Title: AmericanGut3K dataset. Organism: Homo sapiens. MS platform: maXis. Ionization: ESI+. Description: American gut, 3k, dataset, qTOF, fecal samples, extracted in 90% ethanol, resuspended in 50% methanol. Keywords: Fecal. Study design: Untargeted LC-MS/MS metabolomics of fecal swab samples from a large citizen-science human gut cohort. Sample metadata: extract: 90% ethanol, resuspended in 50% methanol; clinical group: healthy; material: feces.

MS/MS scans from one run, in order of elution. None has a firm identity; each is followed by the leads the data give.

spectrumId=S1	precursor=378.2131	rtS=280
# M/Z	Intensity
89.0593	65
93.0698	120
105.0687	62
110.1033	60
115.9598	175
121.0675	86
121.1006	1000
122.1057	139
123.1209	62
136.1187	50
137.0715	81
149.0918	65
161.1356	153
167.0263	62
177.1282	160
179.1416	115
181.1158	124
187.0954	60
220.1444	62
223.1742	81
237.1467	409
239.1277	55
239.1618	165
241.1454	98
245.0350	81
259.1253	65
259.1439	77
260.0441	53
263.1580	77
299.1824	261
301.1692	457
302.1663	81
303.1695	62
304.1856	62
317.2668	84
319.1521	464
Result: Ion formula probably C17H32NO8+. A better scan would help confirm this.

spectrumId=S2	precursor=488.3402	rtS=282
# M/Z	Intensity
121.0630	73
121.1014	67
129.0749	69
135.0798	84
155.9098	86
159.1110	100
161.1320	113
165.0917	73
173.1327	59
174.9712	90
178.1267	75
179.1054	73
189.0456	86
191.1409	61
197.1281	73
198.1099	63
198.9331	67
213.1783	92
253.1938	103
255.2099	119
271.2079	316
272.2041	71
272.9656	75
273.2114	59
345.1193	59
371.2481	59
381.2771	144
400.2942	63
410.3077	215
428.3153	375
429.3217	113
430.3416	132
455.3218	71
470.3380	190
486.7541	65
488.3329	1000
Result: Ion formula probably C29H46NO5+. A better scan would help confirm this.

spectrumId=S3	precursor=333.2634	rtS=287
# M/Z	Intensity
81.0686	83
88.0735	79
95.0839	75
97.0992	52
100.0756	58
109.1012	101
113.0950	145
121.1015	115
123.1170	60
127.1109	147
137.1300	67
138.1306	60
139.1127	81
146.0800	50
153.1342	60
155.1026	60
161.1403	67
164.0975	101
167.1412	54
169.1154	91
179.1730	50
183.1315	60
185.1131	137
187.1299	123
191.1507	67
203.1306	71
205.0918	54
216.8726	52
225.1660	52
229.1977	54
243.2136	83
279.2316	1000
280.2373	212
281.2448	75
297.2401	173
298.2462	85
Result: Ion C18H37O5+, likely [M+H]+ of C18H36O5; structure open. Likely class: Fatty Acyls. Confidence 0.83.
Peak assignments: 109.1012 C8H13+; 113.0950 C7H13O+; 121.1015 C9H13+; 123.1170 C9H15+; 127.1109 C8H15O+; 279.2316 C18H31O2+ loss of 3 H2O; 297.2401 C18H33O3+ loss of 2 H2O

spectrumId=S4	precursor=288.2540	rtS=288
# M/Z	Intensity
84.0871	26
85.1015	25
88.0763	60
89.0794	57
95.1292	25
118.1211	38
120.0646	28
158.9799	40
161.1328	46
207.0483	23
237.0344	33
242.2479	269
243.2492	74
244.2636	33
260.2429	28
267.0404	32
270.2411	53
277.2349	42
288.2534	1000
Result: [M+H]+ of C16H33NO3; probably CCCCCCCCCCCCCNC(CO)C(=O)O or a near isomer. Likely class: Carboxylic acids and derivatives. Confidence 0.79.
Peak assignments: 85.1015 C6H13+; 88.0763 C4H10NO+; 120.0646 C4H10NO3+ loss of C12H24; 242.2479 C15H32NO+ loss of CH2O2; 244.2636 C15H34NO+ loss of CO2; 270.2411 C16H32NO2+ loss of H2O; 288.2534 precursor

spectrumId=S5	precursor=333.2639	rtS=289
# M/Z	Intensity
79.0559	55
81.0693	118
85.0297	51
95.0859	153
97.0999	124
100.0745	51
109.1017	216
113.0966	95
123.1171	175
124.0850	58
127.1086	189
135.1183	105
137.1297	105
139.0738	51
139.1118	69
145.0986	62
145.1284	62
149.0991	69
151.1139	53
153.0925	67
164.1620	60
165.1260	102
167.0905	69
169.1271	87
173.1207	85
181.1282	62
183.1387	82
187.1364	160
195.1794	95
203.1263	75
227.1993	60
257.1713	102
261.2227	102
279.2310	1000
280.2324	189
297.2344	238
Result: Ion C18H37O5+, likely [M+H]+ of C18H36O5; structure open. Likely class: Fatty Acyls. Confidence 0.80.
Peak assignments: 81.0693 C6H9+; 95.0859 C7H11+; 109.1017 C8H13+; 113.0966 C7H13O+; 123.1171 C9H15+; 139.1118 C9H15O+ loss of C9H22O4; 165.1260 C11H17O+ loss of C7H20O4; 167.0905 C6H15O5+ loss of C12H22; 183.1387 C11H19O2+ loss of C7H18O3; 203.1263 C10H19O4+ loss of C8H18O; 227.1993 C14H27O2+ loss of C4H10O3; 279.2310 C18H31O2+ loss of 3 H2O

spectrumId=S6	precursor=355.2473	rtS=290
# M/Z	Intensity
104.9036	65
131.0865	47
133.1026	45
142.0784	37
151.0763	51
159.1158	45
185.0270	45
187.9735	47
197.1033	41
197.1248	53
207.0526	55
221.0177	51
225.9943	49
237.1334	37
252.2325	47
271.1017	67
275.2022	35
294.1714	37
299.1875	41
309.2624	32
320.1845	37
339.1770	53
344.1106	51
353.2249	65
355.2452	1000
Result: Ion formula probably C18H36NaO5+. This ion alone may not settle the call.

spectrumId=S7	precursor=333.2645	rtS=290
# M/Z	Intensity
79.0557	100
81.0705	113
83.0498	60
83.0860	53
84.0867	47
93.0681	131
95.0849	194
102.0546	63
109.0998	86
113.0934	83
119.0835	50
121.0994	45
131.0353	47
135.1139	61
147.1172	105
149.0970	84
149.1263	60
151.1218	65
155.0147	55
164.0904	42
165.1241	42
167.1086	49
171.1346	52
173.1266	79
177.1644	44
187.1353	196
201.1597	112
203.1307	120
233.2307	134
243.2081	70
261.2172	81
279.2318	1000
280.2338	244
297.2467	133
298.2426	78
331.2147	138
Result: The ion is C18H37O5+. A better scan would help confirm this. Confidence 0.96.
Structure candidates for C18H36O5 [M+H]+, most likely first: 7% Isophloionolic acid, O=C(O)CCCCCCCC(O)C(O)CCCCCCCCO; 4% 9,10,12-trihydroxyoctadecanoic acid, CCCCCCC(O)CC(O)C(O)CCCCCCCC(=O)O; 4% 9,10,13-trihydroxystearic acid, CCCCCC(O)CCC(O)C(O)CCCCCCCC(=O)O; 85% none of these
Peak assignments: 81.0705 C6H9+; 83.0498 C5H7O+; 83.0860 C6H11+; 95.0849 C7H11+; 147.1172 C11H15+ loss of C7H22O5; 177.1644 C13H21+ loss of C5H16O5; 279.2318 C18H31O2+ loss of 3 H2O

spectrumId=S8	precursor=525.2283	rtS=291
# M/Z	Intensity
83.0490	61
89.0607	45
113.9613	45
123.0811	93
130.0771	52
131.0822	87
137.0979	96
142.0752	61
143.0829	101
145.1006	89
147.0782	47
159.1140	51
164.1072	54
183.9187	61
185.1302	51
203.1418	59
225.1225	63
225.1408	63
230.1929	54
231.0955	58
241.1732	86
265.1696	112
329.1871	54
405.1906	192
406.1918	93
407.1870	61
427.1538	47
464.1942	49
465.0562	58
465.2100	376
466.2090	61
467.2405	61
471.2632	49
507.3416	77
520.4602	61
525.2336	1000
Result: By mass alone: 164.1072 C10H14NO+, 145.1006 C11H13+, 123.0811 C8H11O+.

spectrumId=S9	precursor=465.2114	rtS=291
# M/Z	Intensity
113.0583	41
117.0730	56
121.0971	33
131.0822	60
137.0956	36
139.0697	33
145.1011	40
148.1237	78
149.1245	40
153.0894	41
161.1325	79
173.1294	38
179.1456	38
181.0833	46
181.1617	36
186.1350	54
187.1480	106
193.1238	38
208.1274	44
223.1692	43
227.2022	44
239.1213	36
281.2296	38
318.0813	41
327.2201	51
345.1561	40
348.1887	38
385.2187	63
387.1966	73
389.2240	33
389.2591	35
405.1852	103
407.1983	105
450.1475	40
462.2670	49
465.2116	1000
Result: Ion formula probably C22H34NaO9+. A better scan would help confirm this.

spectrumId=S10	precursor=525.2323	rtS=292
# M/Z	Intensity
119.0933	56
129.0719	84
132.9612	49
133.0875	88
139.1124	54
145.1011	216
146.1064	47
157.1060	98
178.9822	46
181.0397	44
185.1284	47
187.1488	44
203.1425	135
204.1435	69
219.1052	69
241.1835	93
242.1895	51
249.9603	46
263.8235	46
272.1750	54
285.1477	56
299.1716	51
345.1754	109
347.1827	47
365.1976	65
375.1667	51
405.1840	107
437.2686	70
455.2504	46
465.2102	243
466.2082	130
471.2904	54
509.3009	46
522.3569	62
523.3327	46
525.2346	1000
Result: Precursor loses C2H4O2 to 465.2102. By mass alone: 145.1011 C11H13+, 139.1124 C9H15O+.

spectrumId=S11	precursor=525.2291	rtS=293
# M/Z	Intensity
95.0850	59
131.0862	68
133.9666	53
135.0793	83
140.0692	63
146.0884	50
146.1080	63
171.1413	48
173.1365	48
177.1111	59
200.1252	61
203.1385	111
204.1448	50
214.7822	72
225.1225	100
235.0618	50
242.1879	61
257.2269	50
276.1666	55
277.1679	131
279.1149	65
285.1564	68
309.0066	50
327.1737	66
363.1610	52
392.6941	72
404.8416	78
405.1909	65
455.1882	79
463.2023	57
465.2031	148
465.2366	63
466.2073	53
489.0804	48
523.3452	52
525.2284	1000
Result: Ion formula probably C24H38NaO11+. A better scan would help confirm this.

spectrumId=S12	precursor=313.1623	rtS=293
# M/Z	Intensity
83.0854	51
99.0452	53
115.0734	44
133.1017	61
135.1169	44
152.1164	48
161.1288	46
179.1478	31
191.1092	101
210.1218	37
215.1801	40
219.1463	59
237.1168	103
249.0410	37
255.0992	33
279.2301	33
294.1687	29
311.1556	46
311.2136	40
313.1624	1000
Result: Ion formula probably C14H26NaO6+. A better scan would help confirm this.

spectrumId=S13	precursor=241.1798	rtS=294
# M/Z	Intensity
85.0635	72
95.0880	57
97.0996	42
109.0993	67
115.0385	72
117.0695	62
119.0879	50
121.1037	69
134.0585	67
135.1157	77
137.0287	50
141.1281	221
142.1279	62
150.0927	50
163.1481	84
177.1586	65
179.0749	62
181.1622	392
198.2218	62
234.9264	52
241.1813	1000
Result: By mass alone: 163.1481 C12H19+, 141.1281 C9H17O+, 115.0385 C5H7O3+.

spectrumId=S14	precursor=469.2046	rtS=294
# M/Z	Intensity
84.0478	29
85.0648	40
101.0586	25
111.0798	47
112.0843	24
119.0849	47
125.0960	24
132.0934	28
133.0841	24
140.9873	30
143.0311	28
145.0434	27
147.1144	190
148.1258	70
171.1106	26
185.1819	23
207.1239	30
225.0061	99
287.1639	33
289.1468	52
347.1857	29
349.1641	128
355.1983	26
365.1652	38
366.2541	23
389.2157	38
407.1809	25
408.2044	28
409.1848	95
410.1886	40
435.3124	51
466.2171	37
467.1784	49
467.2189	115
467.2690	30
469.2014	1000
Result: Ion formula probably C21H34NaO10+.

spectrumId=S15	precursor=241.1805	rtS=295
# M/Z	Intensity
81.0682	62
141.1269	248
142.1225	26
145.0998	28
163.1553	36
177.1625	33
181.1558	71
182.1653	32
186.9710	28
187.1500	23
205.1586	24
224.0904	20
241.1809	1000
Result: The ion is C14H25O3+. A better scan would help confirm this. Confidence 0.94.
Peak assignments: 141.1269 C9H17O+ loss of C5H8O2; 177.1625 C13H21+ loss of CH2O2 + H2O; 205.1586 C14H21O+ loss of 2 H2O; 241.1809 precursor

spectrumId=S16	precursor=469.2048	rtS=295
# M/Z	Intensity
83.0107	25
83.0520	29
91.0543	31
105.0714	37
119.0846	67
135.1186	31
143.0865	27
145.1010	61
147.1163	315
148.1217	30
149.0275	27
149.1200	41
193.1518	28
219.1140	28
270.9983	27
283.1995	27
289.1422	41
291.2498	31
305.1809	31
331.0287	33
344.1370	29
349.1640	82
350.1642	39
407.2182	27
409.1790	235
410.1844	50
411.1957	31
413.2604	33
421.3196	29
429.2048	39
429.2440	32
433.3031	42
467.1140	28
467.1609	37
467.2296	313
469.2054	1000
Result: Ion formula probably C21H34NaO10+.
